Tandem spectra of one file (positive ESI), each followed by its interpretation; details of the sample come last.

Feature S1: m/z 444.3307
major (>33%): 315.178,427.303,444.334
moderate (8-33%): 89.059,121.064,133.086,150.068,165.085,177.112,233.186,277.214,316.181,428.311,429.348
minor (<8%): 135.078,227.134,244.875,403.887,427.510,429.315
[M+NH4]+ of C24H42O6, probably CC(C)(C)CC(C)(C)c1ccc(OCCOCCOCCOCCOCCO)cc1. Eluted at 11.5 min.
Peak assignments: 444.334: precursor; 427.303: C24H43O6+ loss of NH3; 315.178: C16H27O6+ (piece *c1ccc(OCCOCCOCCOCCOCCO)cc1); 150.068: C9H10O2+•; 121.064: C8H9O+
Candidates for C24H42O6 [M+NH4]+, with the chance of each: CC(C)(C)CC(C)(C)c1ccc(OCCOCCOCCOCCOCCO)cc1 (0.73); CCCCCC(C)(C)c1ccc(OCCOCCOCCOCCOCCO)cc1 (0.05); something else (0.22)

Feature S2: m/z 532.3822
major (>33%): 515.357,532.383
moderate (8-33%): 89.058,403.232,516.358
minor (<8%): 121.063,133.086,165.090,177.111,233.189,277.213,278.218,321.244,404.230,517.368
[M+NH4]+ of C28H50O8, probably CC(C)(C)CC(C)(C)c1ccc(OCCOCCOCCOCCOCCOCCOCCO)cc1. Eluted at 11.4 min.
Peak assignments: 532.383: precursor; 515.357: C28H51O8+ loss of NH3; 403.232: C20H35O8+ (piece *c1ccc(OCCOCCOCCOCCOCCOCCOCCO)cc1); 233.189: C16H25O+ (piece *CCOc1ccc(C(C)(C)CC(C)(C)C)cc1); 165.090: C10H13O2+
Candidates for C28H50O8 [M+NH4]+, with the chance of each: CC(C)(C)CC(C)(C)c1ccc(OCCOCCOCCOCCOCCOCCOCCO)cc1 (0.76); CCCCCC(C)(C)c1ccc(OCCOCCOCCOCCOCCOCCOCCO)cc1 (0.04); something else (0.20)

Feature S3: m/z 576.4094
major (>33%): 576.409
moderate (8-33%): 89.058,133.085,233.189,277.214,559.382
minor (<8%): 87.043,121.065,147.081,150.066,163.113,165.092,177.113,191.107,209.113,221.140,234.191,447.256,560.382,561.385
[M+NH4]+ of C30H54O9, probably Anapoe-X-114, CC(C)(C)CC(C)(C)c1ccc(OCCOCCOCCOCCOCCOCCOCCOCCO)cc1. Eluted at 11.5 min.
Peak assignments: 576.409: precursor; 559.382: C30H55O9+ loss of NH3; 447.256: C22H39O9+ (piece *c1ccc(OCCOCCOCCOCCOCCOCCOCCOCCO)cc1); 277.214: C18H29O2+ (piece *CCOCCOc1ccc(C(C)(C)CC(C)(C)C)cc1); 233.189: C16H25O+ (piece *CCOc1ccc(C(C)(C)CC(C)(C)C)cc1); 221.140: C10H21O5+ (piece *CCOCCOCCOCCOCCO); 191.107: C12H15O2+; 177.113: C8H17O4+ (piece *CCOCCOCCOCCO); 163.113: C11H15O+; 133.085: C6H13O3+ (piece *CCOCCOCCO); 121.065: C8H9O+
Candidates for C30H54O9 [M+NH4]+, with the chance of each: Anapoe-X-114, CC(C)(C)CC(C)(C)c1ccc(OCCOCCOCCOCCOCCOCCOCCOCCO)cc1 (0.74); CCCCCCCCc1ccc(OCCOCCOCCOCCOCCOCCOCCOCCO)cc1 (0.04); something else (0.22)

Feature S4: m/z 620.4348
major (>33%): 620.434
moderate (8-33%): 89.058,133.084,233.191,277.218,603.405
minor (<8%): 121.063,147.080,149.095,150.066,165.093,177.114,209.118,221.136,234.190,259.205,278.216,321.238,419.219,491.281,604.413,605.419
Ion formula C32H62NO10+; adduct and structure open. A better scan would help confirm this. Eluted at 11.4 min.

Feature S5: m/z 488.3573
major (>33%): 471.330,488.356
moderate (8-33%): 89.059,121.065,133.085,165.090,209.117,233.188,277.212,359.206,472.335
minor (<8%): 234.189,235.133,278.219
[M+NH4]+ of C26H46O7, probably CC(C)(C)CC(C)(C)c1ccc(OCCOCCOCCOCCOCCOCCO)cc1. Eluted at 11.5 min.
Peak assignments: 488.356: precursor; 471.330: C26H47O7+ loss of NH3; 359.206: C18H31O7+ (piece *c1ccc(OCCOCCOCCOCCOCCOCCO)cc1); 235.133: C14H19O3+; 209.117: C12H17O3+; 165.090: C10H13O2+; 121.065: C8H9O+
Candidates for C26H46O7 [M+NH4]+, with the chance of each: CC(C)(C)CC(C)(C)c1ccc(OCCOCCOCCOCCOCCOCCO)cc1 (0.75); something else (0.25)

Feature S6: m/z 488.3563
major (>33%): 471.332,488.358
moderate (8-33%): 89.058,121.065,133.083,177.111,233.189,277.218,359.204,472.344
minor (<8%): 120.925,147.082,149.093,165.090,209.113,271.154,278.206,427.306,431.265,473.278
[M+NH4]+ of C26H46O7, probably CC(C)(C)CC(C)(C)c1ccc(OCCOCCOCCOCCOCCOCCO)cc1. Likely class: Benzene and substituted derivatives. A better scan would help confirm this. Eluted at 11.4 min.
Peak assignments: 488.358: precursor; 471.332: C26H47O7+ loss of NH3; 427.306: C24H43O6+ (piece *OCCOCCOCCOCCOCCOc1ccc(C(C)(C)CC(C)(C)C)cc1); 359.204: C18H31O7+ (piece *c1ccc(OCCOCCOCCOCCOCCOCCO)cc1); 271.154: C14H23O5+; 233.189: C16H25O+ (piece *CCOc1ccc(C(C)(C)CC(C)(C)C)cc1); 165.090: C10H13O2+; 121.065: C8H9O+
Candidates for C26H46O7 [M+NH4]+, with the chance of each: CC(C)(C)CC(C)(C)c1ccc(OCCOCCOCCOCCOCCOCCO)cc1 (0.73); something else (0.27)

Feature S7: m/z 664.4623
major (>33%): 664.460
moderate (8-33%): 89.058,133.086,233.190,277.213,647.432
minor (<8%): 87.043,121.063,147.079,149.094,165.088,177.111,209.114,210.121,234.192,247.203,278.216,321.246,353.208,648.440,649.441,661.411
Best ion formula, uncertain: C34H66NO11+. Another ion of the same compound would help confirm this. Eluted at 11.4 min.
Peak assignments: 664.460: precursor; 647.432: C34H63O11+ loss of NH3; 233.190: C16H25O+; 147.079: C10H11O+; 133.086: C6H13O3+; 87.043: C4H7O2+

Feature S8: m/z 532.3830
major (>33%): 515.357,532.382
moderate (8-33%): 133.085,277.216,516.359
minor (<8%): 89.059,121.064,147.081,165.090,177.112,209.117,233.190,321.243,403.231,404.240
[M+NH4]+ of C28H50O8, probably CC(C)(C)CC(C)(C)c1ccc(OCCOCCOCCOCCOCCOCCOCCO)cc1. Likely class: Benzene and substituted derivatives. Eluted at 11.5 min.
Peak assignments: 532.382: precursor; 515.357: C28H51O8+ loss of NH3; 403.231: C20H35O8+ (piece *c1ccc(OCCOCCOCCOCCOCCOCCOCCO)cc1); 277.216: C18H29O2+ (piece *CCOCCOc1ccc(C(C)(C)CC(C)(C)C)cc1); 233.190: C16H25O+ (piece *CCOc1ccc(C(C)(C)CC(C)(C)C)cc1); 209.117: C12H17O3+; 165.090: C10H13O2+; 147.081: C10H11O+; 121.064: C8H9O+
Candidates for C28H50O8 [M+NH4]+, with the chance of each: CC(C)(C)CC(C)(C)c1ccc(OCCOCCOCCOCCOCCOCCOCCO)cc1 (0.76); CCCCCC(C)(C)c1ccc(OCCOCCOCCOCCOCCOCCOCCO)cc1 (0.04); something else (0.20)

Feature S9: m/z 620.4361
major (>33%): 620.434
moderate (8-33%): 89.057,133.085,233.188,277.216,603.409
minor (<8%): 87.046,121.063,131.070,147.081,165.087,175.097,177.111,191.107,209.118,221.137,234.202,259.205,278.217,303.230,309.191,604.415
Tentatively Igepal CA, CC(C)(C)CC(C)(C)c1ccc(OCCOCCOCCOCCOCCOCCOCCOCCOCCO)cc1 (C32H58O10, [M+NH4]+). Eluted at 11.5 min.
Peak assignments: 620.434: precursor; 603.409: C32H59O10+ loss of NH3; 309.191: C14H29O7+; 303.230: C20H31O2+; 277.216: C18H29O2+; 259.205: C18H27O+; 233.188: C16H25O+; 221.137: C10H21O5+; 209.118: C12H17O3+; 191.107: C12H15O2+; 175.097: C8H15O4+; 147.081: C10H11O+; 133.085: C6H13O3+; 131.070: C6H11O3+
Candidates for C32H58O10 [M+NH4]+, with the chance of each: Igepal CA, CC(C)(C)CC(C)(C)c1ccc(OCCOCCOCCOCCOCCOCCOCCOCCOCCO)cc1 (0.56); CCCCCCCCc1ccc(OCCOCCOCCOCCOCCOCCOCCOCCOCCO)cc1 (0.13); something else (0.31)

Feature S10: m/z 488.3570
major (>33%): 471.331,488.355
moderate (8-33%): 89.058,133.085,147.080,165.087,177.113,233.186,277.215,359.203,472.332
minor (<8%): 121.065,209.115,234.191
[M+NH4]+ of C26H46O7, probably CC(C)(C)CC(C)(C)c1ccc(OCCOCCOCCOCCOCCOCCO)cc1. A better scan would help confirm this. Eluted at 11.4 min.
Peak assignments: 488.355: precursor; 471.331: C26H47O7+ loss of NH3; 147.080: C10H11O+; 121.065: C8H9O+
Candidates for C26H46O7 [M+NH4]+, with the chance of each: CC(C)(C)CC(C)(C)c1ccc(OCCOCCOCCOCCOCCOCCO)cc1 (0.73); something else (0.27)

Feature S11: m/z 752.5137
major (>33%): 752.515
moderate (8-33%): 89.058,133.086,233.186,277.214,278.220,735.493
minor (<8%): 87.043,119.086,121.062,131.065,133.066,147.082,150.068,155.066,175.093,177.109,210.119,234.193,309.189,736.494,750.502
Best ion formula, uncertain: C38H74NO13+. A better scan would help confirm this. Eluted at 11.5 min.

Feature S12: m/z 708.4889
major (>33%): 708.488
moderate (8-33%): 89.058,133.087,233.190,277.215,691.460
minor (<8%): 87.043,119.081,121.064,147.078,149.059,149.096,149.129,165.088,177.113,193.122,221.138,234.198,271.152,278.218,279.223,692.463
Likely formula C36H66O12 ([M+NH4]+, ion C36H70NO12+). A better scan would help confirm this. Eluted at 11.4 min.
Peak assignments: 708.488: precursor; 691.460: C36H67O12+ loss of NH3; 277.215: C18H29O2+; 271.152: C14H23O5+; 234.198: C16H26O+•; 233.190: C16H25O+; 221.138: C10H21O5+; 193.122: C12H17O2+; 177.113: C8H17O4+; 149.096: C10H13O+; 149.059: C9H9O2+; 133.087: C6H13O3+; 121.064: C8H9O+; 87.043: C4H7O2+
Candidates for C36H66O12 [M+NH4]+, with the chance of each: Octoxynol-11, CC(C)(C)CC(C)(C)c1ccc(OCCOCCOCCOCCOCCOCCOCCOCCOCCOCCOCCO)cc1 (0.46); CCCCCCCCc1ccc(OCCOCCOCCOCCOCCOCCOCCOCCOCCOCCOCCO)cc1 (0.10); something else (0.44)

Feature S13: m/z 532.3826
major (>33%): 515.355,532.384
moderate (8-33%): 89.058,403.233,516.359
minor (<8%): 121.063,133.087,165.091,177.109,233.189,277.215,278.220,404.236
Tentatively CC(C)(C)CC(C)(C)c1ccc(OCCOCCOCCOCCOCCOCCOCCO)cc1 (C28H50O8, [M+NH4]+). Likely class: Benzene and substituted derivatives. A better scan would help confirm this. Eluted at 11.4 min.
Peak assignments: 532.384: precursor; 515.355: C28H51O8+ loss of NH3; 403.233: C20H35O8+; 277.215: C18H29O2+; 233.189: C16H25O+; 165.091: C10H13O2+
Candidates for C28H50O8 [M+NH4]+, with the chance of each: CC(C)(C)CC(C)(C)c1ccc(OCCOCCOCCOCCOCCOCCOCCO)cc1 (0.66); CCCCCC(C)(C)c1ccc(OCCOCCOCCOCCOCCOCCOCCO)cc1 (0.04); something else (0.30)

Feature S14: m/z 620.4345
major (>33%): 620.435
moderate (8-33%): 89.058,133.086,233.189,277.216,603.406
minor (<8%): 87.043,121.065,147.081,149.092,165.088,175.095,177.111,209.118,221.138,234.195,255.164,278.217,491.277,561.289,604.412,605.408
Tentatively Igepal CA, CC(C)(C)CC(C)(C)c1ccc(OCCOCCOCCOCCOCCOCCOCCOCCOCCO)cc1 (C32H58O10, [M+NH4]+). Eluted at 11.4 min.
Peak assignments: 620.435: precursor; 603.406: C32H59O10+ loss of NH3; 277.216: C18H29O2+; 233.189: C16H25O+; 221.138: C10H21O5+; 209.118: C12H17O3+; 177.111: C8H17O4+; 175.095: C8H15O4+; 147.081: C10H11O+; 133.086: C6H13O3+; 121.065: C8H9O+; 87.043: C4H7O2+
Candidates for C32H58O10 [M+NH4]+, with the chance of each: Igepal CA, CC(C)(C)CC(C)(C)c1ccc(OCCOCCOCCOCCOCCOCCOCCOCCOCCO)cc1 (0.57); CCCCCCCCc1ccc(OCCOCCOCCOCCOCCOCCOCCOCCOCCO)cc1 (0.13); something else (0.30)

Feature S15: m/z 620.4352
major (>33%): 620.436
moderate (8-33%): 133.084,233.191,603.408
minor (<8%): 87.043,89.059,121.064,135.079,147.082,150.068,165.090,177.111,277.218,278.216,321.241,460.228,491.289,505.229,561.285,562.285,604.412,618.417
Ion formula C32H62NO10+; adduct and structure open. A better scan would help confirm this. Eluted at 11.4 min.

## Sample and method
Organism or sample type: Citrus sinensis
Instrument: maXis 4G
Extract: ethanol (100%)
Material: leaf
Title: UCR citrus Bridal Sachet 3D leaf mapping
